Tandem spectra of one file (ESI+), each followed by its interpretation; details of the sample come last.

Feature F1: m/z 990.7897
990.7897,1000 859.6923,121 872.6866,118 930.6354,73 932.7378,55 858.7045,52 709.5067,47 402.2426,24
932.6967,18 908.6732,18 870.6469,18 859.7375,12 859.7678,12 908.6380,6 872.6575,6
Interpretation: Best ion formula, uncertain: C57H110NNaO8P+. This ion alone may not settle the call. (p = 0.63). Observed at 535 s.
Fragment ions: 858.7045 C51H98NNaO5P+; 859.6923 C51H97NaO6P+; 872.6866 C51H96NNaO6P+; 932.7378 C54H104NNaO7P+ (C3H6O lost); 990.7897 precursor

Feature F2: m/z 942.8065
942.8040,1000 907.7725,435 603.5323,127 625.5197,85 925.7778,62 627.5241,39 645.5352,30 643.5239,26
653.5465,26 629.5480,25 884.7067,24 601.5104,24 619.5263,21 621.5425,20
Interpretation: C59H108NO7+; most likely C59H104O7 as [M+NH4]+. No structure assigned. (p = 0.72). Observed at 565 s.
Fragment ions: 603.5323 C39H71O4+; 619.5263 C39H71O5+; 621.5425 C39H73O5+; 625.5197 C41H69O4+; 629.5480 C41H73O4+; 653.5465 C43H73O4+; 907.7725 C59H103O6+ (H2O + NH3 lost); 942.8040 precursor

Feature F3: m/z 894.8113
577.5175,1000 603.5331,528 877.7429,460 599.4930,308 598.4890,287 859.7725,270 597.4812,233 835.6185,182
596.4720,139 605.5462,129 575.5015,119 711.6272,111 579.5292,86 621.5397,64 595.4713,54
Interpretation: Composition C55H108NO7+; not identified further. A better scan would help confirm this. Observed at 579 s.

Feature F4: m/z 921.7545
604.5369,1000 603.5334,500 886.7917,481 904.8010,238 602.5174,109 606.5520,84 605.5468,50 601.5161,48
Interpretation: Best ion formula, uncertain: C57H102NaO7+. Observed at 580 s.

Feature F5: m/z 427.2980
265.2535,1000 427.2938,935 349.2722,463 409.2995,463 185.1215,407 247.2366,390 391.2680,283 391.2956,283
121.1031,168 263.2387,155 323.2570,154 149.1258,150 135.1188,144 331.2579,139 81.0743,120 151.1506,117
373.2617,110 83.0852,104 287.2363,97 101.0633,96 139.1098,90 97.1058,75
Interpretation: Neutral losses: C6H12O6 to 247.2366. Small ions: 83.0852 C6H11+. Observed at 586 s.

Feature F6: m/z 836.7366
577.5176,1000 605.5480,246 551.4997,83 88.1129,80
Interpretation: Best ion formula, uncertain: C51H98NO7+. (p = 0.67). Observed at 592 s.
Fragment ions: 551.4997 C35H67O4+; 577.5176 C37H69O4+; 605.5480 C39H73O4+

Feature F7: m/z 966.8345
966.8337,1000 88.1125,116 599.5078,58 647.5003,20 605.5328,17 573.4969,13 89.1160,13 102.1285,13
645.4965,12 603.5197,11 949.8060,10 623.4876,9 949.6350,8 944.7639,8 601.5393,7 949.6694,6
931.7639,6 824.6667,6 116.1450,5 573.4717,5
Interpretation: Best ion formula, uncertain: C62H110NO6+. The selected precursor is its M+2 isotope peak. (p = 0.76). Observed at 597 s.

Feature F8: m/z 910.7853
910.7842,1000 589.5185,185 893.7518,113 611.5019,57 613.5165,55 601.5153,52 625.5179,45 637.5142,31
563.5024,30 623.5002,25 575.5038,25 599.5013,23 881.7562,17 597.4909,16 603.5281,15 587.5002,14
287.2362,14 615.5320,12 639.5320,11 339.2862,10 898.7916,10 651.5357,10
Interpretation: Composition C58H104NO6+; not identified further. A better scan would help confirm this. (p = 0.94). Observed at 615 s.
Fragment ions: 287.2362 C20H31O+; 563.5024 C36H67O4+; 575.5038 C37H67O4+; 587.5002 C38H67O4+; 589.5185 C38H69O4+; 597.4909 C39H65O4+; 599.5013 C39H67O4+; 601.5153 C39H69O4+; 611.5019 C40H67O4+; 613.5165 C40H69O4+; 615.5320 C40H71O4+; 623.5002 C41H67O4+; 625.5179 C41H69O4+; 637.5142 C42H69O4+; 639.5320 C42H71O4+; 651.5357 C43H71O4+; 881.7562 C57H101O6+ (CH3N lost); 910.7842 precursor

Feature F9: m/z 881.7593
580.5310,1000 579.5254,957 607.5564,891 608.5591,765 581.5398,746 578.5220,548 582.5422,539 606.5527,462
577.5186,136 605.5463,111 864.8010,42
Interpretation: Best ion formula, uncertain: C55H102NaO6+. This ion alone may not settle the call. Some main peaks are unassigned, so the spectrum may be mixed. Observed at 648 s.

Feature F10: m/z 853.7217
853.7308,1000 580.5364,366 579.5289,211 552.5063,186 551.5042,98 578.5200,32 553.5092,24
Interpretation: Best ion formula, uncertain: C53H98NaO6+. This ion alone may not settle the call. Observed at 657 s.

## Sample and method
Organism or sample type: Mus musculus
Strain: C57BL/6
Treatment: high-fat diet
Time: 16 weeks of age
Material: sciatic nerve
Project: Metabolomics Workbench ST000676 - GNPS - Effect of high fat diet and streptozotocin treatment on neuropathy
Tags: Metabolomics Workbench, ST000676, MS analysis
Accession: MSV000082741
